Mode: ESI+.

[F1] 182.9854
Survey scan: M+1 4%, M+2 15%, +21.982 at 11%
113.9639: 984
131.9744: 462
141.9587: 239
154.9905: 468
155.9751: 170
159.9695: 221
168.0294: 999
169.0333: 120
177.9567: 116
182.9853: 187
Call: Neutral losses: HCN to 155.9751, CO to 154.9905. It comes off at 263 s. Energy setting: 30.

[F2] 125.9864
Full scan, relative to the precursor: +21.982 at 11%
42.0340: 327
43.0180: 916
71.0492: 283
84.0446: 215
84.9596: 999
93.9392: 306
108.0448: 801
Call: Likely inorganic or metal-containing ion. It comes off at 263 s. Energy setting: 30.

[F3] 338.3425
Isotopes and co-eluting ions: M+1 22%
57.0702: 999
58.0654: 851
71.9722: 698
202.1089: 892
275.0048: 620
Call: Best ion formula, uncertain: C22H44NO+. Some main peaks are unassigned, so the spectrum may be mixed. It comes off at 263 s. Energy setting: 30.

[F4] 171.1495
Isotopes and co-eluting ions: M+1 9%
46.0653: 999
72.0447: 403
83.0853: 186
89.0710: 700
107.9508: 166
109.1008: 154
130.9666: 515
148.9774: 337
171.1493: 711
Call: Likely 3-Cyclohexyl-1,1-dimethylurea, CN(C)C(=O)NC1CCCCC1 (C9H18N2O, [M+H]+). Class: Organic carbonic acids and derivatives. It comes off at 264 s. Energy setting: 30.
Peak formulas, by exact mass: 46.0653 = C2H8N+ (C7H11NO lost); 72.0447 = C3H6NO+ (C6H13N lost); 83.0853 = C6H11+ from *C1CCCCC1; 89.0710 = C3H9N2O+ (C6H10 lost); 109.1008 = C8H13+ (CH6N2O lost); 171.1493 = C9H19N2O+ precursor
Chance of each structure for C9H18N2O [M+H]+: 3-Cyclohexyl-1,1-dimethylurea, CN(C)C(=O)NC1CCCCC1 86%; something else 14%

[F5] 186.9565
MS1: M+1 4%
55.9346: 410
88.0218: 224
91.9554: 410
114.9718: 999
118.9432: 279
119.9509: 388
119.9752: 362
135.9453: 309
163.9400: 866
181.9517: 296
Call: Likely inorganic or metal-containing ion. It comes off at 263 s. Energy setting: 30.

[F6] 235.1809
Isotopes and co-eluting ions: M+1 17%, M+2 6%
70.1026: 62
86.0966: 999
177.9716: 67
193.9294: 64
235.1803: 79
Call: Likely formula C14H22N2O ([M+H]+, ion C14H23N2O+). It comes off at 264 s. Energy setting: 30.
Peak formulas, by exact mass: 86.0966 = C5H12N+ (C9H11NO lost); 235.1803 = C14H23N2O+ precursor

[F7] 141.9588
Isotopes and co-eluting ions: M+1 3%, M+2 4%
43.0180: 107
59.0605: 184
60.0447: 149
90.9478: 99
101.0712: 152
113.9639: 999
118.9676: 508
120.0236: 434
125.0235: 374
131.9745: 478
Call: Likely inorganic or metal-containing ion. It comes off at 264 s. Energy setting: 30.

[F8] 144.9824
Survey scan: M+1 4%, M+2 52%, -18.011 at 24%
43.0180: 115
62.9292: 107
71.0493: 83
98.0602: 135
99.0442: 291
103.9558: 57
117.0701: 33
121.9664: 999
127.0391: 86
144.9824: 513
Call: Likely inorganic or metal-containing ion. A better scan would help confirm this. It comes off at 264 s. Energy setting: 30.

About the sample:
Instrument: Thermo Orbitrap Exploris 120
Treatment: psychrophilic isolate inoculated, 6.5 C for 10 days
Material: sterilized milk culture
Strain: isolate B61
Group: psychrophile
Method: positive ion mode
Sample: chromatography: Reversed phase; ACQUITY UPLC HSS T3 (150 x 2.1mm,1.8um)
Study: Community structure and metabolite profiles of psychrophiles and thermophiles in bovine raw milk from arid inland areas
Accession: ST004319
